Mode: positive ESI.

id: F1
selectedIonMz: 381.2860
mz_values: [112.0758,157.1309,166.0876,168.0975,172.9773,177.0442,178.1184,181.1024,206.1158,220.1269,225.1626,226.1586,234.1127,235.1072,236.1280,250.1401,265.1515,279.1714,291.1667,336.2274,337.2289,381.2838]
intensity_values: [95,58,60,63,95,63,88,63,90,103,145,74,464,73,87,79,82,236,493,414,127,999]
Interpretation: Neutral losses: C2H7N to 336.2274. Fragments with one fitting formula: 112.0758 C6H10NO+. It comes off at 11.2 min.

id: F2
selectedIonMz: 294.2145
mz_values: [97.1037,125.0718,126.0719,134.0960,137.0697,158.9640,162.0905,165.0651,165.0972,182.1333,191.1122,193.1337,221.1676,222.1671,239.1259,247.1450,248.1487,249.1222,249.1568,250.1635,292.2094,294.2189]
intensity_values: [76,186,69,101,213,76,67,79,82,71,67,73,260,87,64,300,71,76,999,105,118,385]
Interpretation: Neutral losses: C2H7N to 249.1568. It comes off at 11.8 min.

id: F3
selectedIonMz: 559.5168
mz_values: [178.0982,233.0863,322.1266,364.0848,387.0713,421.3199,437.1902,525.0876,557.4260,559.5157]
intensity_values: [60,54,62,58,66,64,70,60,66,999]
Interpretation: Tentative composition C34H68N2NaO2+. Another ion of the same compound would help confirm this. It comes off at 11.8 min.

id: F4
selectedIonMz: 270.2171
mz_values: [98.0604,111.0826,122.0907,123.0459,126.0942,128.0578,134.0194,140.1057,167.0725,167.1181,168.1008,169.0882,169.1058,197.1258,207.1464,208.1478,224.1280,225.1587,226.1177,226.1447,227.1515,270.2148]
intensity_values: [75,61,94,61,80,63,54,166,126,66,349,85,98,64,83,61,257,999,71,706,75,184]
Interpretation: Ion formula C14H28N3O2+; adduct and structure open. This scan alone may not settle the call. Estimated probability 0.91. It comes off at 12.1 min.
Assigned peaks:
98.0604 C5H8NO+
140.1057 C8H14NO+
167.1181 C9H15N2O+
168.1008 C9H14NO2+
225.1587 C12H21N2O2+ (C2H7N lost)
270.2148 C14H28N3O2+ precursor

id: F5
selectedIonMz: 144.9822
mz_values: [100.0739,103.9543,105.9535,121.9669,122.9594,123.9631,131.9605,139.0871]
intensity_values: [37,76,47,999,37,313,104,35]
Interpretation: Reads as inorganic or metal-containing ion. Estimated probability 0.80. It comes off at 13.0 min.

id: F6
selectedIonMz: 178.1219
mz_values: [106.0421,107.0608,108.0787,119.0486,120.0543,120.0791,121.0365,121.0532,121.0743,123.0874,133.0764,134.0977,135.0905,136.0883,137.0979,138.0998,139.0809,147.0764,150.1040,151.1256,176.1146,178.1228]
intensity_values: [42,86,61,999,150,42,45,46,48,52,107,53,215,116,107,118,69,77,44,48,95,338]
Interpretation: Tentative composition C11H16NO+. Estimated probability 0.83. It comes off at 13.1 min.
Assigned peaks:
119.0486 C8H7O+ (C3H9N lost)
136.0883 C9H12O+•
178.1228 C11H16NO+ precursor

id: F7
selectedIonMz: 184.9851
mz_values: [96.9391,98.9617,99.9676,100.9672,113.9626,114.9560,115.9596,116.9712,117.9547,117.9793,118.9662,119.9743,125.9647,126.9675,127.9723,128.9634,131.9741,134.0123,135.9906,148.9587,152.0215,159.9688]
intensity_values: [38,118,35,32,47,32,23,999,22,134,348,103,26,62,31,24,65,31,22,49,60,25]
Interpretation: Reads as inorganic or metal-containing ion. Estimated probability 0.80. It comes off at 13.1 min.

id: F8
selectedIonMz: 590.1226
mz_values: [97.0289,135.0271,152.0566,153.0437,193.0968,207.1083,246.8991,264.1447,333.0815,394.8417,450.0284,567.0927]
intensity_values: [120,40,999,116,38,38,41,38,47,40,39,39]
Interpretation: Tentatively Nc1nc2c(ncn2C2OC(COP(=O)(O)OCC3OC(n4ccc(=O)[nH]c4=O)C(O)C3O)C(O)C2O)c(=O)[nH]1 or a related isomer (C19H24N7O13P, [M+H]+). Class: Purine nucleotides. Estimated probability 0.51. It comes off at 13.7 min.
Assigned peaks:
97.0289 C5H5O2+
152.0566 C5H6N5O+
Possible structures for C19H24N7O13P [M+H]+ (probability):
11% Nc1nc2c(ncn2C2OC(COP(=O)(O)OC3C(CO)OC(n4ccc(=O)[nH]c4=O)C3O)C(O)C2O)c(=O)[nH]1
10% Nc1nc2c(ncn2C2OC(CO)C(OP(=O)(O)OCC3OC(n4ccc(=O)[nH]c4=O)C(O)C3O)C2O)c(=O)[nH]1
7% Nc1nc2c(ncn2C2OC(COP(=O)(O)OCC3OC(n4ccc(=O)[nH]c4=O)C(O)C3O)C(O)C2O)c(=O)[nH]1
3% N=c1nc(O)c2ncn(C3OC(COP(=O)(O)OC4C(O)C(CO)OC4n4ccc(O)nc4=O)C(O)C3O)c2[nH]1
69% something else

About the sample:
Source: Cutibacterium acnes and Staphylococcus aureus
MS platform: maXis
Treatment: coculture
Medium: BHI liquid medium
Method: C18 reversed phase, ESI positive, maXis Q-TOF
Setting: anaerobic culture
Material: culture supernatant XAD16 extract
Strain: KPA171202 and JE2
Title: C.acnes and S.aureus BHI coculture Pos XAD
